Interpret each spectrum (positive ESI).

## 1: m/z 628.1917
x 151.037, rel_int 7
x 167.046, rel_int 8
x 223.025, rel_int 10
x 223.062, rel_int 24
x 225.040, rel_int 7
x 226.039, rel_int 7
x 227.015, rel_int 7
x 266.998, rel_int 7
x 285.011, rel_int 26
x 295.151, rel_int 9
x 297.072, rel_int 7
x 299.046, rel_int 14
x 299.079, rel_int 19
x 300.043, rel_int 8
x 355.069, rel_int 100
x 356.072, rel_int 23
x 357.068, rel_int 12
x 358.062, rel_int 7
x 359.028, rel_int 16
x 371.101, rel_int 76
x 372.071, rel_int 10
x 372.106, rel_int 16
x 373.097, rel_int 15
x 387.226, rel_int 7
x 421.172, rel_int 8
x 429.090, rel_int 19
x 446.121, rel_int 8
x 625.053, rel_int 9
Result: Tentative composition C27H34NO16+. A better scan would help confirm this. Eluted at 5.7 min.
Peak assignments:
- 446.121 = C25H20NO7+
- 373.097 = C12H21O13+
- 372.071 = C18H14NO8+
- 358.062 = C10H16NO13+
- 355.069 = C8H19O15+
- 297.072 = C17H13O5+
- 295.151 = C16H23O5+
- 266.998 = C7H7O11+
- 227.015 = C9H7O7+
- 225.040 = C10H9O6+
- 151.037 = C8H7O3+

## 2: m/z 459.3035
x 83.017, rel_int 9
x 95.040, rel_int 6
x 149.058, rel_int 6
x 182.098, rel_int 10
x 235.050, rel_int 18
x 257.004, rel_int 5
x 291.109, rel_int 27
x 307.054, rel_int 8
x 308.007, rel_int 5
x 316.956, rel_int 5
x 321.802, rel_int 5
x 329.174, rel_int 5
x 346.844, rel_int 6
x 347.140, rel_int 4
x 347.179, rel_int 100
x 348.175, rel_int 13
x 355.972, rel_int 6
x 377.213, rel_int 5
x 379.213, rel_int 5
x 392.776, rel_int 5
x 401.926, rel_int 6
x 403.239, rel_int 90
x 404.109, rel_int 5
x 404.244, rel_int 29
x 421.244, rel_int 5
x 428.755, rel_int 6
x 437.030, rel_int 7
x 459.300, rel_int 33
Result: Tentative composition C30H39N2O2+. A better scan would help confirm this. Eluted at 6.0 min.

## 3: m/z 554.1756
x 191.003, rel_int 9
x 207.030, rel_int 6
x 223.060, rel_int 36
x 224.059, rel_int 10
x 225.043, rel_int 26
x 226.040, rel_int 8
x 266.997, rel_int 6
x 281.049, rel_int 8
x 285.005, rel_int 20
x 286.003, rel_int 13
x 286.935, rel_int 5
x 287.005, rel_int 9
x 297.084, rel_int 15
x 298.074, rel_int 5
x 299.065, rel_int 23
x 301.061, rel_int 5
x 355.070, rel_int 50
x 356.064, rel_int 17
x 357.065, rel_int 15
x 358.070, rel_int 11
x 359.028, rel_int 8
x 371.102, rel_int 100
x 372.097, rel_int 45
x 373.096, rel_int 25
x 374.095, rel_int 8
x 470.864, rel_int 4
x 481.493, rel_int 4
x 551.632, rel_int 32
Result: Reads as siloxane background ion. Eluted at 5.4 min.

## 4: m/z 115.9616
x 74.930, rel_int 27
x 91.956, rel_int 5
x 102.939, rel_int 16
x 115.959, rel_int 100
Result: Reads as inorganic or metal-containing ion. A better scan would help confirm this. Eluted at 5.9 min.

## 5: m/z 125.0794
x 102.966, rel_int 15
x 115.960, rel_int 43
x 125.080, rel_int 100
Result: Reads as inorganic or metal-containing ion. A better scan would help confirm this. Eluted at 5.4 min.

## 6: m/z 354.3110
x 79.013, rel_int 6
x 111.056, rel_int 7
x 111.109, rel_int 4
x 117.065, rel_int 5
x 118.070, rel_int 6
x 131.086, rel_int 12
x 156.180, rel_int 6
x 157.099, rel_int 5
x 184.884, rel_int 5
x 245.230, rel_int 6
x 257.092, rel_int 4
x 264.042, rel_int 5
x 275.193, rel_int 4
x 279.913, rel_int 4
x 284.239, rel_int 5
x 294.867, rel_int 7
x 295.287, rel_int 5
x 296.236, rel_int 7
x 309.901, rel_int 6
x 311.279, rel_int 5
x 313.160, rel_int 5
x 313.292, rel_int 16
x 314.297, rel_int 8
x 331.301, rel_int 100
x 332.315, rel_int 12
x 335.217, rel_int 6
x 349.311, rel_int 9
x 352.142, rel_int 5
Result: Tentative composition C23H41NNa+. Another ion of the same compound would help confirm this. Some main peaks are unassigned, so the spectrum may be mixed. Eluted at 5.4 min.

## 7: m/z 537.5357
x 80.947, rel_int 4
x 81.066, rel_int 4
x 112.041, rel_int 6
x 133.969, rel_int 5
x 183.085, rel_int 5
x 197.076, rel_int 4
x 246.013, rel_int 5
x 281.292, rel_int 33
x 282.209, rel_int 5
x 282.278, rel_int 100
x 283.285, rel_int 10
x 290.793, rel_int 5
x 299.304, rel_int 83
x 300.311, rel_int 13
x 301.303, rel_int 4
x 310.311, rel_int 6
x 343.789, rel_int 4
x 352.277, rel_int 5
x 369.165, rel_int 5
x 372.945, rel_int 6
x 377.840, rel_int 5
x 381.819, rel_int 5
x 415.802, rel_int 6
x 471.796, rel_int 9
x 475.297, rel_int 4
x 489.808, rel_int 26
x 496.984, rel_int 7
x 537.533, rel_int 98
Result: Tentative composition C34H69N2O2+. Class: Fatty Acyls. Eluted at 5.9 min.
Peak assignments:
- 537.533 = C34H69N2O2+ (precursor)
- 310.311 = C20H40NO+
- 299.304 = C18H39N2O+
- 282.278 = C18H36NO+
- 281.292 = C18H37N2+
Candidates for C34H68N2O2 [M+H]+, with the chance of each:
- N-[2-(hexadecanoylamino)ethyl]hexadecanamide, CCCCCCCCCCCCCCCC(=O)NCCNC(=O)CCCCCCCCCCCCCCC (21%)
- 2-hexyl-N-[2-(2-hexyldecanoylamino)ethyl]decanamide, CCCCCCCCC(CCCCCC)C(=O)NCCNC(=O)C(CCCCCC)CCCCCCCC (5%)
- other (74%)

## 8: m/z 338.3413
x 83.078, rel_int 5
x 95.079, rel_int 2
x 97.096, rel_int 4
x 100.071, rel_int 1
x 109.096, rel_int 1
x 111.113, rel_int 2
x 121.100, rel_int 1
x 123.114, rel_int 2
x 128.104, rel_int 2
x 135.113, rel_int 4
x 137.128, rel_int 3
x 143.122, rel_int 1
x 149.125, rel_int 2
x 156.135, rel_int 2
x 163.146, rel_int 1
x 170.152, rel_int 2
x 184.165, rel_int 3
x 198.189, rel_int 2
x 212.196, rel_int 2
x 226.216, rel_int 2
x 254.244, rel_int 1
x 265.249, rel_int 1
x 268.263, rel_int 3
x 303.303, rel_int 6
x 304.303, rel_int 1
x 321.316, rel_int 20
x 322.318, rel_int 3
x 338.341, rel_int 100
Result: Likely the lipid FA 22:1 amide (C22H43NO, [M+H]+). Eluted at 5.9 min.
Peak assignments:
- 338.341 = C22H44NO+ (precursor)
- 321.316 = C22H41O+ (NH3 lost)
- 303.303 = C22H39+ (H2O + NH3 lost)
- 268.263 = C17H34NO+ (C5H10 lost)
- 265.249 = C18H33O+ (C4H11N lost)
- 254.244 = C16H32NO+ (C6H12 lost)
- 226.216 = C14H28NO+
- 170.152 = C10H20NO+
- 121.100 = C9H13+

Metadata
Sample origin: Homo sapiens
Mass spectrometer: maXis
This injection: clinical group: healthy; material: urine
Data set: DrugMetabolism
Keywords: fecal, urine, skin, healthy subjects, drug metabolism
